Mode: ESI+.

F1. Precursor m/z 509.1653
large (>33%): [189.053 [C11H9O3+]]
medium (8-33%): [161.060 [C10H9O2+]; 190.058; 243.098 [C15H15O3+]; 261.112 [C15H17O4+]; 274.128; 292.141; 330.095; 347.083]
small (<8%): [121.097; 130.088; 131.048 [C9H7O+]; 191.065; 203.103; 205.057; 245.119; 256.117; 289.051]
ID: Tentative composition C24H29O12+. Another ion of the same compound would help confirm this. tR 254 s.

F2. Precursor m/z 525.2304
large (>33%): [287.036; 289.053; 479.225 [C23H36NaO9+ loss of CH2O2]; 481.240 [C23H38NaO9+ loss of CO2]; 507.220 [C24H36NaO10+ loss of H2O]; 523.215; 525.230 [precursor]]
medium (8-33%): [189.054 [C11H9O3+]; 243.047; 245.062; 258.111; 259.163 [C15H24NaO2+]; 277.176; 439.234; 463.226 [C23H36NaO8+ loss of CH2O3]; 482.245; 489.208; 508.224]
ID: C24H38NaO11+; most likely C24H38O11 as [M+Na]+. No structure assigned. tR 256 s.

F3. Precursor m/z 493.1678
large (>33%): [177.054 [C10H9O3+]; 313.105 [C16H18NaO5+ loss of C6H12O6]; 493.165 [precursor]]
medium (8-33%): [145.028 [C9H5O2+]; 178.058; 257.114; 269.116 [C17H17O3+]; 275.126 [C16H19O4+]; 283.130; 311.128 [C19H19O4+ loss of C3H11NaO7]; 314.105; 332.109; 353.138; 377.086]
small (<8%): [149.058 [C9H9O2+]; 329.133 [C17H22NaO5+ loss of C5H8O6]; 331.117 [C18H19O6+ loss of C4H11NaO5]; 354.138]
ID: C22H30NaO11+; most likely C22H30O11 as [M+Na]+. No structure assigned. A better scan would help confirm this. tR 263 s.

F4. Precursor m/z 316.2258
large (>33%): [316.226 [precursor]]
medium (8-33%): [232.133 [C14H18NO2+ loss of C6H12]; 247.155; 288.048; 303.073]
small (<8%): [194.116 [C11H16NO2+ loss of C9H14]; 208.132 [C12H18NO2+ loss of C8H12]; 220.132 [C13H18NO2+ loss of C7H12]; 233.139; 234.147 [C14H20NO2+ loss of C6H10]; 242.041; 246.037; 248.160; 285.061; 286.178 [C18H24NO2+ loss of C2H6]; 289.051; 301.203; 304.075]
ID: The ion is C20H30NO2+. tR 284 s.

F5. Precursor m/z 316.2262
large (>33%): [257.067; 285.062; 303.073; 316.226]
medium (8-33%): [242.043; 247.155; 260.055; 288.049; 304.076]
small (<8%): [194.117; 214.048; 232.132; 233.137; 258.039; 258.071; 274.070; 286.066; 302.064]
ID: Tentative composition C20H30NO2+. Some main peaks are unassigned, so the spectrum may be mixed. tR 286 s.

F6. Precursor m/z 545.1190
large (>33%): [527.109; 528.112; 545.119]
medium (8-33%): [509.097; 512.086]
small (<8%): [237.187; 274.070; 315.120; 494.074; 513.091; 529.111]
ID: Ranked ion formulas (unconfirmed): C28H21N2O10+ (score 0.30, explains 88%). Neutral losses: H2O to 527.109. tR 294 s.

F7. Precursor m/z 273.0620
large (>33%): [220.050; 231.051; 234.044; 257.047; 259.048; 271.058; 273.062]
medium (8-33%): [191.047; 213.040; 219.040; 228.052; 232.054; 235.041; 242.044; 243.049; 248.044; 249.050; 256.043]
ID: Neutral losses: C2H2O to 231.051, C2H4O2 to 213.040. tR 294 s.

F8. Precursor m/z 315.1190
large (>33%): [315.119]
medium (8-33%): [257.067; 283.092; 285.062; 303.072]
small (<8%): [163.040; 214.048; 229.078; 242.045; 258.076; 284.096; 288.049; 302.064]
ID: Tentative composition C16H20NaO5+. A better scan would help confirm this. tR 295 s.

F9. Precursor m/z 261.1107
large (>33%): [131.048 [C9H7O+ loss of C6H10O3]; 189.053 [C11H9O3+ loss of C4H8O]]
medium (8-33%): [103.054 [C8H7+ loss of C7H10O4]; 132.051; 190.056]
small (<8%): [133.061; 159.043 [C10H7O2+ loss of C5H10O2]; 161.059 [C10H9O2+ loss of C5H8O2]; 173.059; 177.052]
ID: Tentatively Isomeranzin, COc1ccc2ccc(=O)oc2c1CC(=O)C(C)C or a related isomer (C15H16O4, [M+H]+). Likely class: Coumarins and derivatives. tR 295 s.
Structure candidates, most likely first: Meranzin, COc1ccc2ccc(=O)oc2c1CC(O)C(C)(C)O as [M+H-H2O]+ (13%); Isomeranzin, COc1ccc2ccc(=O)oc2c1CC(=O)C(C)C as [M+H]+ (9%); Meranzin, COc1ccc2ccc(=O)oc2c1CC1OC1(C)C as [M+H]+ (8%); other (70%)

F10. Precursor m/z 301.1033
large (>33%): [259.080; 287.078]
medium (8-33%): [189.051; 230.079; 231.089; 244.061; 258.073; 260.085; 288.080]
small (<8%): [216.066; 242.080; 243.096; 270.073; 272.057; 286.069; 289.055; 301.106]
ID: The ion is C15H18NaO5+. Another ion of the same compound would help confirm this. Some main peaks are unassigned, so the spectrum may be mixed. tR 308 s.

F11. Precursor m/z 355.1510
large (>33%): [355.151 [precursor]]
medium (8-33%): [185.019 [C9H6NaO3+ loss of C10H18O2]]
small (<8%): [125.056; 137.015; 154.051; 158.055; 163.038 [C9H7O3+ loss of C10H17NaO2]; 177.043; 186.022; 193.118 [C10H18NaO2+ loss of C9H6O3]; 194.126; 195.068; 203.031; 209.026; 227.093; 237.006; 309.065]
ID: Tentatively Marmin, CC(=CCOc1ccc2ccc(=O)oc2c1)CCC(O)C(C)(C)O (C19H24O5, [M+Na]+). Likely class: Coumarins and derivatives. tR 311 s.
Structure candidates for C19H24O5 [M+Na]+, most likely first: Marmin, CC(=CCOc1ccc2ccc(=O)oc2c1)CCC(O)C(C)(C)O (66%); other (34%)

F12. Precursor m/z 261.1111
large (>33%): [131.048 [C9H7O+ loss of C6H10O3]; 189.053 [C11H9O3+ loss of C4H8O]]
medium (8-33%): [103.054 [C8H7+ loss of C7H10O4]; 132.051; 159.043 [C10H7O2+ loss of C5H10O2]]
small (<8%): [133.062; 161.059 [C10H9O2+ loss of C5H8O2]; 173.058; 190.057]
ID: Tentatively Isomeranzin, COc1ccc2ccc(=O)oc2c1CC(=O)C(C)C or a related isomer (C15H16O4, [M+H]+). Likely class: Coumarins and derivatives. tR 316 s.
Structure candidates, most likely first: Meranzin, COc1ccc2ccc(=O)oc2c1CC(O)C(C)(C)O as [M+H-H2O]+ (13%); Isomeranzin, COc1ccc2ccc(=O)oc2c1CC(=O)C(C)C as [M+H]+ (9%); Meranzin, COc1ccc2ccc(=O)oc2c1CC1OC1(C)C as [M+H]+ (8%); other (70%)

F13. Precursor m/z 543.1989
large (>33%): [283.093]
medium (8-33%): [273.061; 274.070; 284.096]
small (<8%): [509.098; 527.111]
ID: Tentatively Isomeranzin, COc1ccc2ccc(=O)oc2c1CC(=O)C(C)C or a related isomer (C15H16O4, [2M+Na]+). Likely class: Coumarins and derivatives. Another ion of the same compound would help confirm this. tR 318 s.

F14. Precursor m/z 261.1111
large (>33%): [131.048 [C9H7O+ loss of C6H10O3]; 189.054 [C11H9O3+ loss of C4H8O]]
medium (8-33%): [103.054 [C8H7+ loss of C7H10O4]; 132.051; 159.043 [C10H7O2+ loss of C5H10O2]; 190.057]
small (<8%): [133.063; 161.059 [C10H9O2+ loss of C5H8O2]; 173.059; 201.053]
ID: Tentatively Isomeranzin, COc1ccc2ccc(=O)oc2c1CC(=O)C(C)C or a related isomer (C15H16O4, [M+H]+). Likely class: Coumarins and derivatives. tR 322 s.
Structure candidates, most likely first: Meranzin, COc1ccc2ccc(=O)oc2c1CC(O)C(C)(C)O as [M+H-H2O]+ (13%); Isomeranzin, COc1ccc2ccc(=O)oc2c1CC(=O)C(C)C as [M+H]+ (9%); Meranzin, COc1ccc2ccc(=O)oc2c1CC1OC1(C)C as [M+H]+ (8%); other (70%)

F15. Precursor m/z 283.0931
large (>33%): [283.093 [precursor]]
medium (8-33%): [131.048 [C9H7O+ loss of C6H9NaO3]; 177.048; 189.052 [C9H10NaO3+ loss of C6H6O]]
small (<8%): [132.055; 147.032; 151.031; 159.043 [C10H7O2+ loss of C5H9NaO2]; 169.039; 172.050; 173.053; 178.055; 186.058; 190.058; 191.059; 216.053; 237.056; 255.073]
ID: Tentative composition C15H16NaO4+. Likely class: Coumarins and derivatives. tR 322 s.
Structure candidates for C15H16O4 [M+Na]+, most likely first: Micromarin F, COc1ccc2ccc(=O)oc2c1CC=C(C)CO (24%); Auraptenol, C=C(C)C(O)Cc1c(OC)ccc2ccc(=O)oc12 (6%); Citrusal, COc1ccc2ccc(=O)oc2c1CC(C)(C)C=O (4%); other (66%)

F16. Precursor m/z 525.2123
large (>33%): [175.038 [C10H7O3+]; 189.053 [C11H9O3+]; 229.084 [C14H13O3+]; 247.095 [C14H15O4+]]
medium (8-33%): [176.041; 187.038 [C11H7O3+]; 201.054 [C12H9O3+]; 243.099 [C15H15O3+]; 248.098; 261.112 [C15H17O4+]]
small (<8%): [131.051; 159.045; 190.058; 191.066; 203.069 [C12H11O3+]; 230.084; 244.105; 509.103]
ID: C29H33O9+; most likely C29H32O9 as [M+H]+. No structure assigned. Likely class: Coumarins and derivatives. tR 329 s.
Structure candidates for C29H32O9 [M+H]+, most likely first: COc1ccc2ccc(=O)oc2c1CC(OC(Cc1c(O)ccc2ccc(=O)oc12)C(C)(C)O)C(C)(C)O (in silico) (16%); other (84%)

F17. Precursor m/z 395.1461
large (>33%): [194.127; 225.015; 395.146 [precursor]]
medium (8-33%): [125.056 [C5H10NaO2+]; 126.064; 193.119 [C10H18NaO2+]; 203.032 [C11H7O4+ loss of C10H17NaO2]; 224.006; 226.118]
small (<8%): [135.078 [C7H12NaO+]; 158.053; 179.103 [C9H16NaO2+]; 240.017; 242.017; 243.024 [C11H8NaO5+ loss of C10H16O]; 245.104; 249.021; 295.012]
ID: The ion is C21H24NaO6+. Likely class: Coumarins and derivatives. tR 336 s.

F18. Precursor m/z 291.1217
large (>33%): [161.059 [C10H9O2+ loss of C6H10O3]; 219.064 [C12H11O4+ loss of C4H8O]]
medium (8-33%): [133.063 [C9H9O+ loss of C7H10O4]; 220.067]
small (<8%): [105.070; 162.062; 189.054 [C11H9O3+ loss of C5H10O2]; 191.070; 207.064]
ID: C16H19O5+; most likely C16H18O5 as [M+H]+. No structure assigned. Likely class: Coumarins and derivatives. tR 339 s.
Structure candidates, most likely first: Isosibiricin, COc1cc(OC)c2ccc(=O)oc2c1CC(=O)C(C)C as [M+H]+ (15%); Sibiricin, COc1cc(OC)c2ccc(=O)oc2c1CC1OC1(C)C as [M+H]+ (4%); Isomexoticin, COc1cc(OC)c2ccc(=O)oc2c1CC(O)C(C)(C)O as [M+H-H2O]+ (3%); other (78%)

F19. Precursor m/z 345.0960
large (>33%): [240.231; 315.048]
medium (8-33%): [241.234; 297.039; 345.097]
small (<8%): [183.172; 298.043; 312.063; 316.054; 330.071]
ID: The ion is C18H17O7+. Some main peaks are unassigned, so the spectrum may be mixed. tR 342 s.

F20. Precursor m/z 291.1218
large (>33%): [161.059 [C10H9O2+ loss of C6H10O3]; 219.064 [C12H11O4+ loss of C4H8O]]
medium (8-33%): [189.052 [C11H9O3+ loss of C5H10O2]; 220.067]
small (<8%): [105.070; 118.040; 133.062; 146.036; 162.061; 191.066; 207.063 [C11H11O4+ loss of C5H8O]; 221.069; 227.064; 233.036; 243.066; 249.076]
ID: C16H19O5+; most likely C16H18O5 as [M+H]+. No structure assigned. Likely class: Coumarins and derivatives. tR 345 s.
Structure candidates, most likely first: Isosibiricin, COc1cc(OC)c2ccc(=O)oc2c1CC(=O)C(C)C as [M+H]+ (15%); Sibiricin, COc1cc(OC)c2ccc(=O)oc2c1CC1OC1(C)C as [M+H]+ (4%); Isomexoticin, COc1cc(OC)c2ccc(=O)oc2c1CC(O)C(C)(C)O as [M+H-H2O]+ (3%); other (78%)

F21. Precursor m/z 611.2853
large (>33%): [163.038 [C9H7O3+]; 189.052 [C11H9O3+]; 243.101 [C15H15O3+]]
medium (8-33%): [153.127 [C10H17O+]; 164.041; 261.111 [C15H17O4+]]
small (<8%): [119.047 [C8H7O+]; 135.114; 137.130; 177.054; 190.056; 203.070; 241.149; 244.102; 262.116; 313.106 [C18H17O5+]; 423.143 [C24H23O7+ loss of C10H20O3]; 609.227]
ID: C34H43O10+; most likely C34H42O10 as [M+H]+. No structure assigned. tR 348 s.

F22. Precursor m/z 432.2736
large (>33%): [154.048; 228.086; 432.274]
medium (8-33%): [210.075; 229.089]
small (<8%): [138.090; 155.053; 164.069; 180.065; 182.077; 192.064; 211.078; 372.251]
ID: Ranked ion formulas (unconfirmed): C22H42NO5S+ (score 0.10, explains 94%). tR 368 s.

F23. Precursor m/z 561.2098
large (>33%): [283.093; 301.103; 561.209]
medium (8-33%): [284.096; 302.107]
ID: C30H34NaO9+; most likely C30H34O9 as [M+Na]+. No structure assigned. tR 376 s.
Structure candidates for C30H34O9 [M+Na]+, most likely first: COc1ccc2c(c1CC(O)C(C)(C)O)OC1(C=C2)OC(Cc2c(OC)ccc3ccc(=O)oc23)C(C)(C)O1 (22%); COc1ccc2ccc(=O)oc2c1CC(OC(Cc1c(OC)ccc2ccc(=O)oc12)C(C)(C)O)C(C)(C)O (in silico) (7%); C=C(C(=O)OC1CC(=O)C(C2OC(=O)C(=C)C2CCC(C)=O)=C1C)C(C=C1C(=O)C=CC1(C)O)CCC(C)=O (6%); other (65%)

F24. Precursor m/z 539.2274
large (>33%): [189.053 [C11H9O3+]; 261.111 [C15H17O4+]]
medium (8-33%): [190.056; 243.100 [C15H15O3+]]
small (<8%): [201.054; 244.104; 262.115]
ID: Tentative composition C30H35O9+. tR 376 s.
Structure candidates for C30H34O9 [M+H]+, most likely first: COc1ccc2ccc(=O)oc2c1CC(OC(Cc1c(OC)ccc2ccc(=O)oc12)C(C)(C)O)C(C)(C)O (in silico) (11%); COc1ccc2c(c1CC(O)C(C)(C)O)OC1(C=C2)OC(Cc2c(OC)ccc3ccc(=O)oc23)C(C)(C)O1 (6%); other (83%)

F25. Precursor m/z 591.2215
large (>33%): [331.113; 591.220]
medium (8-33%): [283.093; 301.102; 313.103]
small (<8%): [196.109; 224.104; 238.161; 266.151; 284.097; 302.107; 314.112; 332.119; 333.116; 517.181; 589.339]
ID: C31H36NaO10+; most likely C31H36O10 as [M+Na]+. No structure assigned. tR 388 s.

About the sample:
Source given for the study: food metagenome
MS platform: maXis
Run details: food category: food_source_plant; material: Orange_raw; extract: ethanol-water (19:1); setting: solid material, frozen; method: C18 reverse phase UHPLC, ESI positive, Bruker maXis impact HD
Project: GFOP - Food - Beverage - Data set 1
Repository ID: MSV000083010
